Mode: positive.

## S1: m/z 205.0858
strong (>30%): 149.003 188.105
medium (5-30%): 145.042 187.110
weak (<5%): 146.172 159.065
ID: Tentative composition C12H13O3+. A better scan would help confirm this. Some main peaks are unassigned, so the spectrum may be mixed. tR 2.4 min.

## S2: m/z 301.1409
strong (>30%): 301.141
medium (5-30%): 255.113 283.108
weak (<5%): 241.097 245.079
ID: Tentative composition C16H22NaO4+. Another ion of the same compound would help confirm this. tR 2.4 min.

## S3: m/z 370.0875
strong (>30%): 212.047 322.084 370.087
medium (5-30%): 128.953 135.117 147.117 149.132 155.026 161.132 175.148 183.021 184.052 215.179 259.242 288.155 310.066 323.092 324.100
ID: Precursor loses CH4S to 322.084, C2H4O2 to 310.066. Low-mass fragments fit 161.132 C12H17+, 149.132 C11H17+, 147.117 C11H15+, 135.117 C10H15+. tR 2.5 min.

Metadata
Species: Homo sapiens
Preparation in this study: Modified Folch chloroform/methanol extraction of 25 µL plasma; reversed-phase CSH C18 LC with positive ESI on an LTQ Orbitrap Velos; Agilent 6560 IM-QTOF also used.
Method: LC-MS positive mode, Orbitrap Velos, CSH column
Extract: modified Folch chloroform/methanol
Material: plasma
Title: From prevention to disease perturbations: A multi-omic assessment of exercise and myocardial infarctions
